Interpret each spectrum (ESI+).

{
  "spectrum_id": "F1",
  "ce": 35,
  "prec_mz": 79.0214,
  "ions": [[63.998, 100], [79.022, 74, "C2H7OS+ (precursor)"], [61.011, 15, "C2H5S+ (H2O lost)"], [64.780, 13], [63.172, 13], [67.050, 12], [59.493, 11]]
}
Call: Tentative composition C2H7OS+. RT = 18.6 min.
Candidates for C2H6OS [M+H]+, with the chance of each: Dimethyl sulfoxide, C[S+](C)[O-]: 0.07; 2-Mercaptoethanol, OCCS: 0.04; not listed: 0.89

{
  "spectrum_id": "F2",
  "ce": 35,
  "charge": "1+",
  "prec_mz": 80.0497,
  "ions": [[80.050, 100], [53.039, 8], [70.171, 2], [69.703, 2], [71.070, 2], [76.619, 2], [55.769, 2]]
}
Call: Composition C5H6N+; not identified further. This scan alone may not settle the call. RT = 18.7 min

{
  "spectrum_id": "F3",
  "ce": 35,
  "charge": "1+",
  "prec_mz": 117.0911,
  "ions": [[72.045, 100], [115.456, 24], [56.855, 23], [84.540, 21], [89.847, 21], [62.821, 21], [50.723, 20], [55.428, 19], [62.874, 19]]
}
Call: Composition C6H13O2+; not identified further. This scan alone may not settle the call. Some main peaks are unassigned, so the spectrum may be mixed. RT = 18.7 min

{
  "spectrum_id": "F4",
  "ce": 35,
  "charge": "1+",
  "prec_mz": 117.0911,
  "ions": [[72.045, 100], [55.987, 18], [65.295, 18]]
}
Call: C6H13O2+; most likely C6H12O2 as [M+H]+. No structure assigned. Some main peaks are unassigned, so the spectrum may be mixed. RT = 18.6 min

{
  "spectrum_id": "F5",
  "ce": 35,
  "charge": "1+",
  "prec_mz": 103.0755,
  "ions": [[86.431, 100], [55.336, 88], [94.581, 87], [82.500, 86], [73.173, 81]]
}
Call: Composition C5H11O2+; not identified further. This scan alone may not settle the call. Some main peaks are unassigned, so the spectrum may be mixed. RT = 18.6 min

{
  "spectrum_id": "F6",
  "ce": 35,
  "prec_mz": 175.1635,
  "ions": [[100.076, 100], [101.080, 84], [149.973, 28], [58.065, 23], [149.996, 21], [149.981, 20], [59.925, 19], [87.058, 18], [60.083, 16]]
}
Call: Composition C8H20N3O+; not identified further. What was isolated is the M+1 isotope of that ion. RT = 18.6 min

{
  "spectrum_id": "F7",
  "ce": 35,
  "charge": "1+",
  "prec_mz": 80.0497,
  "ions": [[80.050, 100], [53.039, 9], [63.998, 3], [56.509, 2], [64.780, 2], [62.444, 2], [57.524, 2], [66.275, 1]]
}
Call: Composition C5H6N+; not identified further. May be an in-source fragment. RT = 18.6 min

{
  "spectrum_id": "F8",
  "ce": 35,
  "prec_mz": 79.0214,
  "ions": [[63.998, 100], [79.022, 76, "C2H7OS+ (precursor)"], [61.011, 21, "C2H5S+ (H2O lost)"], [53.073, 18], [70.184, 17], [50.626, 16], [54.300, 16]]
}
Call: Tentative composition C2H7OS+. RT = 18.7 min.
Candidates for C2H6OS [M+H]+, with the chance of each: Dimethyl sulfoxide, C[S+](C)[O-]: 0.07; 2-Mercaptoethanol, OCCS: 0.04; not listed: 0.89

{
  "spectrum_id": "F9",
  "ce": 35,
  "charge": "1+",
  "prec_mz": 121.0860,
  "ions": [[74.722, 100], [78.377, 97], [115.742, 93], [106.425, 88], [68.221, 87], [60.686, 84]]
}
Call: Tentative composition C5H13O3+. This scan alone may not settle the call. Some main peaks are unassigned, so the spectrum may be mixed. RT = 18.5 min

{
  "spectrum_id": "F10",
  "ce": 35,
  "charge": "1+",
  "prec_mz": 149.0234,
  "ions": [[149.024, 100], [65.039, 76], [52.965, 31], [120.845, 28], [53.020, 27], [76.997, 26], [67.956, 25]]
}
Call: Tentative composition C8H5O3+. RT = 18.6 min

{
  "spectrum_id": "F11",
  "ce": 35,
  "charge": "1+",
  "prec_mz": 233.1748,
  "ions": [[57.034, 100, "C3H5O+"], [59.049, 35, "C3H7O+"], [116.686, 10], [132.385, 10], [95.459, 9], [52.360, 9], [183.378, 8], [113.927, 8], [64.264, 8]]
}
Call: Tentative composition C12H25O4+. RT = 18.6 min.
Candidates, with the chance of each: CC=COC(C)COCC(C)OCC(C)O as [M+H]+ (in silico): 0.04; Tetrapropylene glycol, CC(O)COC(C)COC(C)COC(C)CO as [M+H-H2O]+: 0.04; 3-[3-(3-prop-2-enoxypropoxy)propoxy]propan-1-ol, C=CCOCCCOCCCOCCCO as [M+H]+: 0.04; not listed: 0.88

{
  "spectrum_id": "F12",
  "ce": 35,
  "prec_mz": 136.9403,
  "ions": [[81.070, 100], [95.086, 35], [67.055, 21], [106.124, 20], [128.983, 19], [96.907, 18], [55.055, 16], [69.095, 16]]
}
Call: No formula scored well. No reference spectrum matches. The spectrum may be mixed. RT = 18.7 min

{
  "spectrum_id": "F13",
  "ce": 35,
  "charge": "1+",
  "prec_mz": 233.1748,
  "ions": [[57.034, 100, "C3H5O+"], [59.050, 47, "C3H7O+"], [53.050, 10], [140.861, 10], [223.221, 9], [98.127, 9], [111.854, 9], [132.132, 9]]
}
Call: Tentative composition C12H25O4+. RT = 18.7 min.
Candidates, with the chance of each: Tetrapropylene glycol, CC(O)COC(C)COC(C)COC(C)CO as [M+H-H2O]+: 0.11; 3-[3-(3-prop-2-enoxypropoxy)propoxy]propan-1-ol, C=CCOCCCOCCCOCCCO as [M+H]+: 0.04; not listed: 0.85

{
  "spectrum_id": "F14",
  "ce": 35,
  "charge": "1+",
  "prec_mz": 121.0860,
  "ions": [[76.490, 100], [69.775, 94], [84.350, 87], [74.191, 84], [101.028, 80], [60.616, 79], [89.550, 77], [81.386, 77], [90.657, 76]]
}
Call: Tentative composition C5H13O3+. This scan alone may not settle the call. Some main peaks are unassigned, so the spectrum may be mixed. RT = 18.6 min

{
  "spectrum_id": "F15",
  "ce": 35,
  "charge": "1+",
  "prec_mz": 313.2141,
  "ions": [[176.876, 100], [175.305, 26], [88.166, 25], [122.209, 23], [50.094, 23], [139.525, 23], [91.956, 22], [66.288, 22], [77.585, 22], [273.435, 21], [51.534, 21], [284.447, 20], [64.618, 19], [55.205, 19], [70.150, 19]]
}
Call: Composition C16H34KO3+; not identified further. This ion alone may not settle the call. Some main peaks are unassigned, so the spectrum may be mixed. RT = 18.6 min

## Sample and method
Organism or sample type: Vibrio cholerae
Acquired on: Thermo Fusion Orbitrap
Run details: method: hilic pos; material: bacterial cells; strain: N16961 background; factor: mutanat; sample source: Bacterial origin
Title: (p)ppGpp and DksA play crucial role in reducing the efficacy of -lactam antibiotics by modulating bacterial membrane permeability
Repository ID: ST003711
